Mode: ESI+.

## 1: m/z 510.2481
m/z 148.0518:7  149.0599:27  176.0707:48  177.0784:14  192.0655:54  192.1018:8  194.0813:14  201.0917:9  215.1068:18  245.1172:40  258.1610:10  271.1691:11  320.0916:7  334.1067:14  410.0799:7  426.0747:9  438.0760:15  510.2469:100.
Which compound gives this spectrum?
Ranked ion formulas (unconfirmed): C29H36NO7+ 0.75. If C29H36NO7+: fragment formulas: 334.1067 C20H16NO4+, 320.0916 C19H14NO4+, 271.1691 C18H23O2+, 245.1172 C15H17O3+, 215.1068 C14H15O2+, 201.0917 C13H13O2+, 194.0813 C10H12NO3+, 192.1018 C11H14NO2+, 192.0655 C10H10NO3+, 176.0707 C10H10NO2+, 149.0599 C9H9O2+. Collision energy 27.5.

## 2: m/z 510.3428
m/z 67.0551:9 [C5H7+]  69.0342:9 [C4H5O+]  81.0706:16 [C6H9+]  95.0861:9 [C7H11+]  97.0289:100 [C5H5O2+]  99.0446:75 [C5H7O2+]  109.1017:7 [C8H13+]  115.0394:17 [C5H7O3+]  121.0641:5 [C8H9O+]  133.0500:5 [C5H9O4+]  213.0755:71 [C10H13O5+]  263.2375:20 [C18H31O+]  352.7737:4  385.7507:5  395.8056:4.
Annotation?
Ion formula probably C28H48NO7+. (p = 0.81). Collision energy 27.5.

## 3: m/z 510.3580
m/z 69.0707:16 [C5H9+]  81.0705:100 [C6H9+]  95.0859:17 [C7H11+]  99.0448:12 [C5H7O2+]  137.1327:41 [C10H17+]  161.0601:13 [C10H9O2+]  201.0916:10 [C13H13O2+]  203.1067:39 [C13H15O2+]  215.1064:15 [C14H15O2+]  233.0814:10 [C13H13O4+]  245.0813:14 [C14H13O4+]  261.8250:9  271.1693:9 [C18H23O2+]  301.1433:77 [C18H21O4+]  313.1424:20 [C19H21O4+]  369.2051:23 [C23H29O4+]  381.2055:21 [C24H29O4+]  437.2701:22 [C28H37O4+].
Which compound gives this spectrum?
Ion formula probably C32H48NO4+. (p = 0.73). Collision energy 27.5.

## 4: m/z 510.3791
m/z 67.0551:68 [C5H7+]  69.0706:7 [C5H9+]  79.0548:8 [C6H7+]  81.0706:75 [C6H9+]  93.0703:13 [C7H9+]  95.0860:67 [C7H11+]  107.0861:10 [C8H11+]  109.1015:34 [C8H13+]  121.1015:10 [C9H13+]  123.1171:12 [C9H15+]  127.1119:8 [C8H15O+]  133.1011:7 [C10H13+]  135.1169:9 [C10H15+]  137.1325:8 [C10H17+]  149.1326:8 [C11H17+]  173.1327:7 [C13H17+]  197.1172:7 [C11H17O3+]  279.2321:100 [C18H31O2+].
What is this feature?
Ion formula probably C29H52NO6+. (p = 0.84). Collision energy 27.5.

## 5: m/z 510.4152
m/z 55.0552:26 [C4H7+]  57.0709:66 [C4H9+]  67.0550:40 [C5H7+]  69.0707:48 [C5H9+]  71.0864:69 [C5H11+]  81.0706:82 [C6H9+]  83.0862:53 [C6H11+]  85.1019:33 [C6H13+]  93.0705:21 [C7H9+]  95.0861:98 [C7H11+]  97.1017:29 [C7H13+]  109.1016:57 [C8H13+]  123.1169:25 [C9H15+]  280.2631:43 [C18H34NO+]  313.2735:22 [C19H37O3+]  383.2784:20 [C22H39O5+]  401.2895:99  510.4168:100 [C30H56NO5+ precursor].
Best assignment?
Ion formula probably C30H56NO5+. (p = 0.75). Collision energy 27.5.
Structure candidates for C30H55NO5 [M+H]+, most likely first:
  2-[7-[(Z)-pentadec-9-enoyl]oxytridecanoylamino]acetic acid, CCCCCC=CCCCCCCCC(=O)OC(CCCCCC)CCCCCC(=O)NCC(=O)O (0.12)
  2-[8-[(Z)-tridec-9-enoyl]oxypentadecanoylamino]acetic acid, CCCC=CCCCCCCCC(=O)OC(CCCCCCC)CCCCCCC(=O)NCC(=O)O (0.11)
  CCCCC=CCCCCCCCC(=O)OC(CCCCCC)CCCCCCC(=O)NCC(=O)O (0.11)
  2-[7-[(Z)-hexadec-9-enoyl]oxydodecanoylamino]acetic acid, CCCCCCC=CCCCCCCCC(=O)OC(CCCCC)CCCCCC(=O)NCC(=O)O (0.11)
  other (0.55)

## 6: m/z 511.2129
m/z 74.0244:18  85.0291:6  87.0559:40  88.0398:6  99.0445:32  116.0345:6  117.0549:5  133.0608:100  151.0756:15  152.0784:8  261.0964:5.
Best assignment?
Ranked ion formulas (unconfirmed): C20H35N2O13+ 0.77. If C20H35N2O13+: assigned ions: 261.0964 C11H17O7+, 151.0756 C9H11O2+, 133.0608 C4H9N2O3+, 117.0549 C5H9O3+, 116.0345 C4H6NO3+, 99.0445 C5H7O2+, 88.0398 C3H6NO2+, 87.0559 C3H7N2O+, 85.0291 C4H5O2+, 74.0244 C2H4NO2+. Collision energy 27.5.

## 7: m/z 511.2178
m/z 53.0396:6 [C4H5+]  81.0344:14 [C5H5O+]  85.0293:9 [C4H5O2+]  97.0289:7 [C5H5O2+]  99.0446:100 [C5H7O2+]  117.0549:6 [C5H9O3+]  123.0445:11 [C7H7O2+]  127.0392:5 [C6H7O3+]  137.0596:7 [C8H9O2+]  151.0391:8 [C8H7O3+]  163.0393:11 [C9H7O3+]  183.0647:10 [C9H11O4+]  191.1070:7 [C12H15O2+]  195.0655:8 [C10H11O4+]  219.1019:8 [C13H15O3+]  251.1272:5 [C14H19O4+]  317.1387:5 [C18H21O5+].
What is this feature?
Ion formula probably C25H35O11+. (p = 0.75). Collision energy 27.5.

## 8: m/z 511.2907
m/z 61.0293:32 [C2H5O2+]  67.0551:21 [C5H7+]  85.0291:18 [C4H5O2+]  91.0547:24 [C7H7+]  95.0861:17 [C7H11+]  105.0705:52 [C8H9+]  107.0861:17 [C8H11+]  119.0858:20 [C9H11+]  129.0698:18 [C10H9+]  131.0858:28 [C10H11+]  133.1013:29 [C10H13+]  145.1010:75 [C11H13+]  147.1165:25 [C11H15+]  159.1164:46 [C12H15+]  239.1797:19 [C18H23+]  257.1902:91 [C18H25O+]  339.1428:30 [C17H23O7+]  349.2378:100 [C21H33O4+].
What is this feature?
Ion formula probably C27H43O9+. (p = 0.84). Collision energy 27.5.

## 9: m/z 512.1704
m/z 318.0764:3 [C19H12NO4+]  319.0838:9 [C19H13NO4+•]  333.1007:3  334.0706:11 [C19H12NO5+]  334.1081:17 [C20H16NO4+]  423.1111:3  424.1564:4 [C27H22NO4+]  435.1090:8 [C27H17NO5+•]  436.1154:4  451.1040:3  454.1308:8 [C27H20NO6+]  466.1296:12 [C28H20NO6+]  468.1440:15 [C28H22NO6+]  480.1463:9 [C29H22NO6+]  482.1236:50 [C28H20NO7+]  496.1396:13 [C29H22NO7+]  497.1464:6 [C29H23NO7+•]  512.1705:100 [C30H26NO7+ precursor].
What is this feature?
Ion C30H26NO7+, likely [M+H]+ of C30H25NO7; structure open. (p = 0.72). Collision energy 27.5.

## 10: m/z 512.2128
m/z 93.0706:8 [C7H9+]  99.0445:7 [C5H7O2+]  121.0650:100 [C8H9O+]  512.2118:50 [C24H34NO11+ precursor].
What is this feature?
[M+NH4]+ of C24H30O11; a weak lead is Syringopicroside, CC1C(=O)CC2C(C(=O)OCCc3ccc(O)cc3)=COC(OC3OC(CO)C(O)C(O)C3O)C12 or something close to it. (p = 0.57). Collision energy 27.5.

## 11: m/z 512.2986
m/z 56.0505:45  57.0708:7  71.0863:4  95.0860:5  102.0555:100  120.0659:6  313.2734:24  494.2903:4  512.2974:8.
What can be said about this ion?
By mass alone: 120.0659 C4H10NO3+, 102.0555 C4H8NO2+. Collision energy 27.5.

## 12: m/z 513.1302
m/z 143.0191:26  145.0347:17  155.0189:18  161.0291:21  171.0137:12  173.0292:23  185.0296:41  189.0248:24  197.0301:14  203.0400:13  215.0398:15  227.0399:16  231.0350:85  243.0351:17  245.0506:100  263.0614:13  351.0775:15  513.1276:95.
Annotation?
Mass differences fit C6H10O5 to 351.0775, C12H20O10 to 189.0248. Ranked ion formulas (unconfirmed): C23H26N2NaO8S+ 0.16. Collision energy 27.5.

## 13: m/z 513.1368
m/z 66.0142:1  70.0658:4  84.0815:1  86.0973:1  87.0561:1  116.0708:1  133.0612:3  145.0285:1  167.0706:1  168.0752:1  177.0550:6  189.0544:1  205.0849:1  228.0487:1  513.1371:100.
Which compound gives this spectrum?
By mass alone: 116.0708 C5H10NO2+, 84.0815 C5H10N+, 70.0658 C4H8N+. Collision energy 27.5.

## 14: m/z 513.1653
m/z 175.0387:2 [C10H7O3+]  320.0914:5 [C19H14NO4+]  336.1236:2 [C20H18NO4+]  337.1266:2  423.1341:2 [C26H19N2O4+]  452.1365:13 [C27H20N2O5+•]  455.1221:2  463.1299:2 [C28H19N2O5+]  469.1401:6 [C27H21N2O6+]  479.1231:24 [C28H19N2O6+]  480.1307:10 [C28H20N2O6+•]  483.1184:2 [C27H19N2O7+]  497.1335:38 [C28H21N2O7+]  498.1435:7 [C28H22N2O7+•]  513.1656:100 [C29H25N2O7+ precursor].
Which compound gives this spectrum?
Ion C29H25N2O7+, likely [M+H]+ of C29H24N2O7; structure open. (p = 0.86). Collision energy 27.5.

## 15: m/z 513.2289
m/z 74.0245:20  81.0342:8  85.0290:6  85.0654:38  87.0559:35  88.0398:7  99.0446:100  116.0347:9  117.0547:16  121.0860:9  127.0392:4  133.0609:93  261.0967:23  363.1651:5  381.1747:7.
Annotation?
Ranked ion formulas (unconfirmed): C20H37N2O13+ 0.52. If C20H37N2O13+: fragments: 381.1747 C16H29O10+, 363.1651 C16H27O9+, 261.0967 C11H17O7+, 133.0609 C4H9N2O3+, 127.0392 C6H7O3+, 121.0860 C5H13O3+, 117.0547 C5H9O3+, 116.0347 C4H6NO3+, 99.0446 C5H7O2+, 88.0398 C3H6NO2+, 87.0559 C3H7N2O+, 85.0654 C5H9O+, 85.0290 C4H5O2+, 81.0342 C5H5O+, 74.0245 C2H4NO2+. Collision energy 27.5.

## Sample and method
Organism listed for the study: Coptis chinensis
Instrument: Q Exactive
Title: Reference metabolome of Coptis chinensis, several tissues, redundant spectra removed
